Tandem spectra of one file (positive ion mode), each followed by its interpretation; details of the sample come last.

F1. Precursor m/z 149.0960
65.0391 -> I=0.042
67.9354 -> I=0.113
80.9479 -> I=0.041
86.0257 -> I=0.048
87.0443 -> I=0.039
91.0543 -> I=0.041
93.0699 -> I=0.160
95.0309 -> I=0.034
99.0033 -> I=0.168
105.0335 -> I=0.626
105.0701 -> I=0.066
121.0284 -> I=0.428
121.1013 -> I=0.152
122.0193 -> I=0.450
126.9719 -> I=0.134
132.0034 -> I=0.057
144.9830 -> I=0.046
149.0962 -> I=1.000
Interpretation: Composition C10H13O+; not identified further. Elutes at 4.8 min.

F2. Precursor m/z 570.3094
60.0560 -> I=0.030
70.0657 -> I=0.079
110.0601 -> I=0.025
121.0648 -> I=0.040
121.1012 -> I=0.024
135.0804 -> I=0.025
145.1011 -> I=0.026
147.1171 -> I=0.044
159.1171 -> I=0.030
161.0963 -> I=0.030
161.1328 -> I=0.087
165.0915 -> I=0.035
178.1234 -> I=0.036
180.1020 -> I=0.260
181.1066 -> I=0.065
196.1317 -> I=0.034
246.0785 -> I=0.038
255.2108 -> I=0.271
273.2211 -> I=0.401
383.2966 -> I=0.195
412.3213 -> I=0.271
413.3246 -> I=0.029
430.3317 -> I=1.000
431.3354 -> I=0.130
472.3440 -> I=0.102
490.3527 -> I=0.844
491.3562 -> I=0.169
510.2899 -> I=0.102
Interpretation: Ion C29H48NO8S+, likely [M+H]+ of C29H47NO8S; structure open. Elutes at 4.8 min.
Peaks: 70.0657: C4H8N+ | 147.1171: C11H15+ | 161.1328: C12H17+ | 180.1020: C10H14NO2+ | 255.2108: C19H27+ | 273.2211: C19H29O+ | 383.2966: C23H43O2S+ | 412.3213: C27H42NO2+ | 430.3317: C27H44NO3+ | 472.3440: C29H46NO4+ | 490.3527: C29H48NO5+ | 510.2899: C27H44NO6S+

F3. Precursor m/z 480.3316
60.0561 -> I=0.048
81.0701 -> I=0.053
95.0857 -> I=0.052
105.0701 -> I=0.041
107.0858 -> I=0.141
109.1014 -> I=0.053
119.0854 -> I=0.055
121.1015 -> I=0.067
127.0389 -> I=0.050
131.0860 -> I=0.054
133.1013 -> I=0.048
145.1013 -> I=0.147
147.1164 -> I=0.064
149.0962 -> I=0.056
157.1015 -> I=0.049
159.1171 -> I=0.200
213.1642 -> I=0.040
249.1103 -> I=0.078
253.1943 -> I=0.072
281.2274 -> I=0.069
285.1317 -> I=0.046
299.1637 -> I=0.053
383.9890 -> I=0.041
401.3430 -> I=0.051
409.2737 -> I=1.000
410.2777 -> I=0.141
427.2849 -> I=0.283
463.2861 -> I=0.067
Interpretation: Ion C27H46NO6+, likely [M+NH4]+ of C27H42O6; structure open. This scan alone may not settle the call. Elutes at 4.9 min.
Peaks: 81.0701: C6H9+ | 95.0857: C7H11+ | 105.0701: C8H9+ | 107.0858: C8H11+ | 109.1014: C8H13+ | 119.0854: C9H11+ | 121.1015: C9H13+ | 127.0389: C6H7O3+ | 131.0860: C10H11+ | 133.1013: C10H13+ | 145.1013: C11H13+ | 147.1164: C11H15+ | 149.0962: C10H13O+ | 157.1015: C12H13+ | 159.1171: C12H15+ | 213.1642: C16H21+ | 253.1943: C19H25+ | 409.2737: C27H37O3+ | 427.2849: C27H39O4+

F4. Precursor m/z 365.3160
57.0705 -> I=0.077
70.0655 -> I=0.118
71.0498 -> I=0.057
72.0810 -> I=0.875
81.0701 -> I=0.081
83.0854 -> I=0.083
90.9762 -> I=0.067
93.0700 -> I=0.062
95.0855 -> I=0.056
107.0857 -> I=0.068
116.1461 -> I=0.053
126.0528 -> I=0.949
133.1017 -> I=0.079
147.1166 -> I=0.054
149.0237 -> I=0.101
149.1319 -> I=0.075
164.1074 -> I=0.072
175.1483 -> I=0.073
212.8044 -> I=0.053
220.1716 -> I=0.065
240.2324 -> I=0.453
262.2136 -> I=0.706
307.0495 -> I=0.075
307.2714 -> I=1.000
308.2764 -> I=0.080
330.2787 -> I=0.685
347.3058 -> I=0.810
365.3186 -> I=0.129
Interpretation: Best ion formula, uncertain: C22H41N2O2+. Another ion of the same compound would help confirm this. Elutes at 4.9 min.
Peaks: 57.0705: C4H9+ | 70.0655: C4H8N+ | 71.0498: C4H7O+ | 72.0810: C4H10N+ | 81.0701: C6H9+ | 83.0854: C6H11+ | 93.0700: C7H9+ | 95.0855: C7H11+ | 107.0857: C8H11+ | 133.1017: C10H13+ | 147.1166: C11H15+ | 149.1319: C11H17+ | 164.1074: C10H14NO+ | 175.1483: C13H19+ | 240.2324: C15H30NO+ | 330.2787: C22H36NO+ | 347.3058: C22H39N2O+ | 365.3186: C22H41N2O2+ precursor

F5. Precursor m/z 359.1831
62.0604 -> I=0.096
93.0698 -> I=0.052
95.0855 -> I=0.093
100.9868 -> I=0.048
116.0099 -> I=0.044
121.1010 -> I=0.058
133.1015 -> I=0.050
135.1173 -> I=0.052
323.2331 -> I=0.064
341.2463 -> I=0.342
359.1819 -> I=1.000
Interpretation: Composition C19H28NaO5+; not identified further. Another ion of the same compound would help confirm this. Elutes at 4.9 min.

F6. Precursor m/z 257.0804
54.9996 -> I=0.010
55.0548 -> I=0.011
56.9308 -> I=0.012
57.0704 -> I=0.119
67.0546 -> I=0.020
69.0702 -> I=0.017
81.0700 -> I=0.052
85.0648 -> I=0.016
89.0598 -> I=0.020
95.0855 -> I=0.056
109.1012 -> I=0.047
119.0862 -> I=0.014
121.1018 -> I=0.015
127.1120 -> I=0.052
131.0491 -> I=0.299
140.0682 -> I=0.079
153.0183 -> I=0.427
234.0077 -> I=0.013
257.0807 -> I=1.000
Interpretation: Ion C15H13O4+, likely [M+H]+ of C15H12O4; structure open. Elutes at 5.0 min.
Peaks: 67.0546: C5H7+ | 131.0491: C9H7O+ | 153.0183: C7H5O4+ | 257.0807: C15H13O4+ precursor
Chance of each structure for C15H12O4 [M+H]+: O=C1CC(=C2C=CCC=C2)Oc2cc(O)cc(O)c21 (in silico) 0.10 | Pinocembrin chalcone, O=C(C=Cc1ccccc1)c1c(O)cc(O)cc1O 0.07 | something else 0.83

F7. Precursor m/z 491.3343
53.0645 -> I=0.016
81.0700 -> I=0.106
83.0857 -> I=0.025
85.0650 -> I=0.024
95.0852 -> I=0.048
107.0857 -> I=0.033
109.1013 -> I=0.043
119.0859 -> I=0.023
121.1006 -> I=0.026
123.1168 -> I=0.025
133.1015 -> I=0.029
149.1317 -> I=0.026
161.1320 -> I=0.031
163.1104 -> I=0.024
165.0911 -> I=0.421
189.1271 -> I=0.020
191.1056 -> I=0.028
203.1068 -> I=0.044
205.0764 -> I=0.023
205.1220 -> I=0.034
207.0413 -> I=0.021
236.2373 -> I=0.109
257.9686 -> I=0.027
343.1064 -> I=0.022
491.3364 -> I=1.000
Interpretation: Small ions: 161.1320 C12H17+, 133.1015 C10H13+, 123.1168 C9H15+, 121.1006 C9H13+, 119.0859 C9H11+, 109.1013 C8H13+, 107.0857 C8H11+, 95.0852 C7H11+, 85.0650 C5H9O+, 83.0857 C6H11+, 81.0700 C6H9+. Formula: undetermined. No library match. Elutes at 5.1 min.

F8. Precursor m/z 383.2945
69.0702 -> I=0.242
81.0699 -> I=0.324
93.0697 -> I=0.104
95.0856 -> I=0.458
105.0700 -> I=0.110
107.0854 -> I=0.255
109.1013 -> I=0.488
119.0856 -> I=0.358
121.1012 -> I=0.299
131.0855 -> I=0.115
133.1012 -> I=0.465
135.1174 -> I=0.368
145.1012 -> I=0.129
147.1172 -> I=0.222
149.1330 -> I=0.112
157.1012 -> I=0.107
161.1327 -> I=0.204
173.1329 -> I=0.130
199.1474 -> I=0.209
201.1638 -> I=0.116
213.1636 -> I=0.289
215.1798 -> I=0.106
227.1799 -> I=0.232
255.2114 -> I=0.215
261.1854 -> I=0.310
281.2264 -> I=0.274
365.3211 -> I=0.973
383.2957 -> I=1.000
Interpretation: Composition C26H39O2+; not identified further. Elutes at 5.1 min.
Peaks: 69.0702: C5H9+ | 81.0699: C6H9+ | 93.0697: C7H9+ | 95.0856: C7H11+ | 105.0700: C8H9+ | 107.0854: C8H11+ | 109.1013: C8H13+ | 119.0856: C9H11+ | 121.1012: C9H13+ | 131.0855: C10H11+ | 133.1012: C10H13+ | 135.1174: C10H15+ | 145.1012: C11H13+ | 147.1172: C11H15+ | 149.1330: C11H17+ | 157.1012: C12H13+ | 161.1327: C12H17+ | 173.1329: C13H17+ | 199.1474: C15H19+ | 201.1638: C15H21+ | 213.1636: C16H21+ | 215.1798: C16H23+ | 227.1799: C17H23+ | 255.2114: C19H27+ | 261.1854: C17H25O2+ | 281.2264: C21H29+ | 383.2957: C26H39O2+ precursor

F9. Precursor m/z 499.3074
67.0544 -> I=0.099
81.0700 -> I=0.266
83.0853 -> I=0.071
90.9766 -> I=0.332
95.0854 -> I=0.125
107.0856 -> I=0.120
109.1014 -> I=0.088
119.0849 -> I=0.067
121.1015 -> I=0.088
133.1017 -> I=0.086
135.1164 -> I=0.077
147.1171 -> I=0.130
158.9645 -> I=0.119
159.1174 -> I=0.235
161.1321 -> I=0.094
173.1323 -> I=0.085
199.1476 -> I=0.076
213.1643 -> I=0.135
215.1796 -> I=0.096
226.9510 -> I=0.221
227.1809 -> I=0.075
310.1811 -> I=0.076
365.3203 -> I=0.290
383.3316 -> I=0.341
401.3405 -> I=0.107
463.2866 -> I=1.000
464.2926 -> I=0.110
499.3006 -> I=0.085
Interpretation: Best ion formula, uncertain: C27H47O6S+. Elutes at 5.2 min.
Peaks: 67.0544: C5H7+ | 81.0700: C6H9+ | 83.0853: C6H11+ | 95.0854: C7H11+ | 107.0856: C8H11+ | 109.1014: C8H13+ | 119.0849: C9H11+ | 121.1015: C9H13+ | 133.1017: C10H13+ | 135.1164: C10H15+ | 147.1171: C11H15+ | 159.1174: C12H15+ | 161.1321: C12H17+ | 173.1323: C13H17+ | 199.1476: C15H19+ | 213.1643: C16H21+ | 215.1796: C16H23+ | 401.3405: C27H45O2+ | 463.2866: C27H43O4S+

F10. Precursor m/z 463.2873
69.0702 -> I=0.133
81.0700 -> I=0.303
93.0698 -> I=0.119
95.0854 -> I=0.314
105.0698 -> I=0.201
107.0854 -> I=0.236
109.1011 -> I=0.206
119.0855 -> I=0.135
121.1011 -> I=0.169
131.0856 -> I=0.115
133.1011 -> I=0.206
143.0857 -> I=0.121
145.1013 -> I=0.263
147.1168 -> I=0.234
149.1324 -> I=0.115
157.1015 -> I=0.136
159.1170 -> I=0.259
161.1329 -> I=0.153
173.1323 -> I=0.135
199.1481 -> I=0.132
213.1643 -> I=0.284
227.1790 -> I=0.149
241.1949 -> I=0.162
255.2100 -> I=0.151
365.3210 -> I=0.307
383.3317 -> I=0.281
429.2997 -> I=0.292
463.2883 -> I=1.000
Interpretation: Ion C27H43O4S+, likely [M+H-2H2O]+ of C27H46O6S; structure open. Elutes at 5.2 min.
Peaks: 69.0702: C5H9+ | 81.0700: C6H9+ | 93.0698: C7H9+ | 95.0854: C7H11+ | 105.0698: C8H9+ | 107.0854: C8H11+ | 109.1011: C8H13+ | 119.0855: C9H11+ | 121.1011: C9H13+ | 131.0856: C10H11+ | 133.1011: C10H13+ | 143.0857: C11H11+ | 145.1013: C11H13+ | 147.1168: C11H15+ | 149.1324: C11H17+ | 157.1015: C12H13+ | 159.1170: C12H15+ | 161.1329: C12H17+ | 173.1323: C13H17+ | 199.1481: C15H19+ | 213.1643: C16H21+ | 227.1790: C17H23+ | 241.1949: C18H25+ | 255.2100: C19H27+ | 365.3210: C27H41+ | 383.3317: C27H43O+ | 429.2997: C27H41O4+ | 463.2883: C27H43O4S+ precursor

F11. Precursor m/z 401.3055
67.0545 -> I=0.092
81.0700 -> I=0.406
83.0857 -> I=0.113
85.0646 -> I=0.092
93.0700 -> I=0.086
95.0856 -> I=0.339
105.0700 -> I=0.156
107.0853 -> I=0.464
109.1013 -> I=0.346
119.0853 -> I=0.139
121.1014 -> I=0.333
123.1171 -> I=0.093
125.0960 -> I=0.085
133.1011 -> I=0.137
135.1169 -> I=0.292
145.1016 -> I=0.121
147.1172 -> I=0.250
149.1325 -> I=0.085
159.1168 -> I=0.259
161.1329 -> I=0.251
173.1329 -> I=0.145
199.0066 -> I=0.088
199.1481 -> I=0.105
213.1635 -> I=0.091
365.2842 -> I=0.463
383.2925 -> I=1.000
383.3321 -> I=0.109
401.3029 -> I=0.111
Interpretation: Composition C26H41O3+; not identified further. Class: Steroids and steroid derivatives. Elutes at 5.3 min.
Peaks: 67.0545: C5H7+ | 81.0700: C6H9+ | 83.0857: C6H11+ | 85.0646: C5H9O+ | 93.0700: C7H9+ | 95.0856: C7H11+ | 105.0700: C8H9+ | 107.0853: C8H11+ | 109.1013: C8H13+ | 119.0853: C9H11+ | 121.1014: C9H13+ | 123.1171: C9H15+ | 125.0960: C8H13O+ | 133.1011: C10H13+ | 135.1169: C10H15+ | 145.1016: C11H13+ | 147.1172: C11H15+ | 149.1325: C11H17+ | 159.1168: C12H15+ | 161.1329: C12H17+ | 173.1329: C13H17+ | 199.1481: C15H19+ | 213.1635: C16H21+ | 365.2842: C26H37O+ | 401.3029: C26H41O3+ precursor
Chance of each structure: Inecalcitol, CC(CC#CC(C)(C)O)C1CCC2C(=CC=C3CC(O)CC(O)C3)CCCC21C as [M+H]+ 0.18 | CCC1C(=O)C2C3CCC(C(C)CCC(=O)O)C3(C)CCC2C2(C)CCC(O)CC12 as [M+H-H2O]+ 0.17 | CC=C1C(=O)C2C(CCC3(C)C(C(C)CCC(=O)O)CCC23)C2(C)CCCCC12 as [M+H]+ 0.04 | CC(CCC(=O)O)C1CCC2C1(C)CCC13CC21C(O)C(C)C1CC(O)CCC13C as [M+H-H2O]+ 0.04 | something else 0.57

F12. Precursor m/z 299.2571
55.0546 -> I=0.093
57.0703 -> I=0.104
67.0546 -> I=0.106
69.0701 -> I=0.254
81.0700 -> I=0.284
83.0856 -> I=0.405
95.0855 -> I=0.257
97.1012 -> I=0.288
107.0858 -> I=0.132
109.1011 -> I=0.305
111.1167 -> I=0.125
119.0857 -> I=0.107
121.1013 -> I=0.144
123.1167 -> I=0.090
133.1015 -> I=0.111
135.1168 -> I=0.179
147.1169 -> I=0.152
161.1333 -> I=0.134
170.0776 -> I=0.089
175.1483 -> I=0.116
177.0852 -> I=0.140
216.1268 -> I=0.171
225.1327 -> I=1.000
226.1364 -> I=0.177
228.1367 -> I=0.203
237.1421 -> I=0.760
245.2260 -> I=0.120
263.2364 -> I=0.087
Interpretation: Best ion formula, uncertain: C18H35O3+. Elutes at 5.4 min.
Peaks: 55.0546: C4H7+ | 57.0703: C4H9+ | 67.0546: C5H7+ | 69.0701: C5H9+ | 81.0700: C6H9+ | 83.0856: C6H11+ | 95.0855: C7H11+ | 97.1012: C7H13+ | 107.0858: C8H11+ | 109.1011: C8H13+ | 111.1167: C8H15+ | 119.0857: C9H11+ | 121.1013: C9H13+ | 123.1167: C9H15+ | 133.1015: C10H13+ | 135.1168: C10H15+ | 147.1169: C11H15+ | 161.1333: C12H17+ | 245.2260: C18H29+ | 263.2364: C18H31O+

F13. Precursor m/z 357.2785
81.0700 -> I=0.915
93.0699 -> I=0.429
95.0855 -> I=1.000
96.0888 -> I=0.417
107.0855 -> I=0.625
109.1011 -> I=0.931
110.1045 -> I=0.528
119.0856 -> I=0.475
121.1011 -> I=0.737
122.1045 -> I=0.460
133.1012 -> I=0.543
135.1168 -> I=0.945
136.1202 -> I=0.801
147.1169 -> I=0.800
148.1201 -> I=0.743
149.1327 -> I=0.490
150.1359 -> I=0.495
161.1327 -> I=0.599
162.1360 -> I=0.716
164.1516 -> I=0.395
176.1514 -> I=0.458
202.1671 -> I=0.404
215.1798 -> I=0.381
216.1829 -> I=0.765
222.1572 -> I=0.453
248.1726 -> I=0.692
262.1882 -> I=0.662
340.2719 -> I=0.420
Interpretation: Composition C24H37O2+; not identified further. Much of the strong signal is not assigned to this ion. Elutes at 5.4 min.

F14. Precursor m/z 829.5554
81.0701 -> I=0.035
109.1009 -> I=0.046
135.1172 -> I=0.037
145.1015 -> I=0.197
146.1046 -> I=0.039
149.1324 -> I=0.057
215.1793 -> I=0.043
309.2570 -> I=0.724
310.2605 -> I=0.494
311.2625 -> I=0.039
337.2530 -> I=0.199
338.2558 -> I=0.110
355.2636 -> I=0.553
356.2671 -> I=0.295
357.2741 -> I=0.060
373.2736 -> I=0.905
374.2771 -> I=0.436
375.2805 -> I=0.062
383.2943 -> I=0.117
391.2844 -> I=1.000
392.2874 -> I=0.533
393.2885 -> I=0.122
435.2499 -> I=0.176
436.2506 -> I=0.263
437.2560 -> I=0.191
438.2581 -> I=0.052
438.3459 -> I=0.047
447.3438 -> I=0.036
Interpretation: Small ions: 149.1324 C11H17+, 145.1015 C11H13+. Formula: undetermined. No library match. Elutes at 5.4 min.

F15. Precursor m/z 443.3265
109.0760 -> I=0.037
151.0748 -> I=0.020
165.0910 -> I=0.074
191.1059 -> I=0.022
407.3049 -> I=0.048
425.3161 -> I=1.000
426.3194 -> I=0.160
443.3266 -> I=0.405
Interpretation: Best ion formula, uncertain: C27H43N2O3+. This scan alone may not settle the call. Elutes at 5.5 min.
Peaks: 165.0910: C10H13O2+ | 407.3049: C27H39N2O+ | 425.3161: C27H41N2O2+ | 443.3266: C27H43N2O3+ precursor

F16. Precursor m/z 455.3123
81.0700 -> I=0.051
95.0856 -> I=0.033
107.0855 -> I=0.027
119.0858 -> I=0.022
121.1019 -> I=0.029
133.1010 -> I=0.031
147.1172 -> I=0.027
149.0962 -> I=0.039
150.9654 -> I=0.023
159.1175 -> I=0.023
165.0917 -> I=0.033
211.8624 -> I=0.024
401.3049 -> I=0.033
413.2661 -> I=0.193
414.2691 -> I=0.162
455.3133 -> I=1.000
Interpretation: Neutral losses: C3H6 to 413.2661. Small ions: 165.0917 C10H13O2+, 159.1175 C12H15+, 149.0962 C10H13O+, 147.1172 C11H15+, 133.1010 C10H13+, 121.1019 C9H13+, 119.0858 C9H11+, 107.0855 C8H11+, 95.0856 C7H11+, 81.0700 C6H9+. Formula: undetermined. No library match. Elutes at 5.6 min.

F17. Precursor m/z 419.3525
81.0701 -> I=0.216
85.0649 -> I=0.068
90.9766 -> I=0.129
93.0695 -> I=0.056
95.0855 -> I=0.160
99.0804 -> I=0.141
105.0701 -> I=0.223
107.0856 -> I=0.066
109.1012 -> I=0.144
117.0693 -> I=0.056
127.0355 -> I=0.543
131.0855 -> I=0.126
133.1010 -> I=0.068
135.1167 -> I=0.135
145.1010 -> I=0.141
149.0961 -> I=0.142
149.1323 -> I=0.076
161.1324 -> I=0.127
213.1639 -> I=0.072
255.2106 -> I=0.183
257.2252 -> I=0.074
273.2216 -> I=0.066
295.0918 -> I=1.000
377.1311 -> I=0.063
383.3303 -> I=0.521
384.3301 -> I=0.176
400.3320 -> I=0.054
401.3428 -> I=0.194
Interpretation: Ion C27H47O3+, likely [M+H]+ of C27H46O3; structure open. Elutes at 5.6 min.
Peaks: 81.0701: C6H9+ | 85.0649: C5H9O+ | 93.0695: C7H9+ | 95.0855: C7H11+ | 99.0804: C6H11O+ | 105.0701: C8H9+ | 107.0856: C8H11+ | 109.1012: C8H13+ | 117.0693: C9H9+ | 131.0855: C10H11+ | 133.1010: C10H13+ | 135.1167: C10H15+ | 145.1010: C11H13+ | 149.0961: C10H13O+ | 149.1323: C11H17+ | 161.1324: C12H17+ | 213.1639: C16H21+ | 257.2252: C19H29+ | 273.2216: C19H29O+ | 383.3303: C27H43O+ | 401.3428: C27H45O2+
Chance of each structure for C27H46O3 [M+H]+: cholest-5-ene-3beta,7alpha,26-triol, CC(CO)CCCC(C)C1CCC2C3C(O)C=C4CC(O)CCC4(C)C3CCC12C 0.10 | 7alpha,25-dihydroxycholesterol, CC(CCCC(C)(C)O)C1CCC2C3C(O)C=C4CC(O)CCC4(C)C3CCC12C 0.08 | 20,22-dihydroxycholesterol, CC(C)CCC(O)C(C)(O)C1CCC2C3CC=C4CC(O)CCC4(C)C3CCC21C 0.06 | 24S,25-dihydroxycholesterol, CC(CCC(O)C(C)(C)O)C1CCC2C3CC=C4CC(O)CCC4(C)C3CCC12C 0.04 | something else 0.72

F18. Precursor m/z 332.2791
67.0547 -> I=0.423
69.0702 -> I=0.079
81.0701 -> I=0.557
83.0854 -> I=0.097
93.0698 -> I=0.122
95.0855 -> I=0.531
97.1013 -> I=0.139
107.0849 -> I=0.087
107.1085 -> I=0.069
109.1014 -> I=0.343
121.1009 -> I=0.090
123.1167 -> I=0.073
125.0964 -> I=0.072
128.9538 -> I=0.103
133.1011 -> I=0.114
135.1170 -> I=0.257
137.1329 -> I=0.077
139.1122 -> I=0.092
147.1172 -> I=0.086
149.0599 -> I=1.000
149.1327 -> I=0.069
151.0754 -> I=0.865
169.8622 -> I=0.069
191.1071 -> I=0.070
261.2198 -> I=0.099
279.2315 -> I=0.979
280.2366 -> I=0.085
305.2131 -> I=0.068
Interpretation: Ion C18H38NO4+, likely [M+NH4]+ of C18H34O4; structure open. Elutes at 5.6 min.
Peaks: 67.0547: C5H7+ | 69.0702: C5H9+ | 81.0701: C6H9+ | 83.0854: C6H11+ | 93.0698: C7H9+ | 95.0855: C7H11+ | 97.1013: C7H13+ | 107.0849: C8H11+ | 109.1014: C8H13+ | 121.1009: C9H13+ | 123.1167: C9H15+ | 125.0964: C8H13O+ | 133.1011: C10H13+ | 135.1170: C10H15+ | 137.1329: C10H17+ | 139.1122: C9H15O+ | 147.1172: C11H15+ | 149.1327: C11H17+ | 151.0754: C9H11O2+ | 279.2315: C18H31O2+

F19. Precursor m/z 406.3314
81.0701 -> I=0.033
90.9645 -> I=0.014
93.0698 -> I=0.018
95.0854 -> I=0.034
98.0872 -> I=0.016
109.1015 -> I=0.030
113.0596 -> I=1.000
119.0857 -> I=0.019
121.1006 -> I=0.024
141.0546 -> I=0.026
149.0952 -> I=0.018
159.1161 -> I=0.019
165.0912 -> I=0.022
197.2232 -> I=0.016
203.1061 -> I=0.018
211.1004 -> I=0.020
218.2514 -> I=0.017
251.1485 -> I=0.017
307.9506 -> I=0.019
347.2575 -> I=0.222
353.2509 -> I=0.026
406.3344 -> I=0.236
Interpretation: Ion C25H44NO3+, likely [M]+ of C25H44NO3; structure open. Elutes at 5.7 min.
Peaks: 113.0596: C6H9O2+ | 347.2575: C22H35O3+ | 406.3344: C25H44NO3+ precursor

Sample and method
Organism or sample type: Homo sapiens
Mass spectrometer: Q Exactive
Preparation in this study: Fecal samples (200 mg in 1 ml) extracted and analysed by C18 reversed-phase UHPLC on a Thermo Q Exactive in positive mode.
Sample metadata: material: stool; treatment: stored dry (no buffer); method: C18 RP UHPLC positive, Q Exactive
Study: Neurogerm Core buffer-stored samples.
Accession: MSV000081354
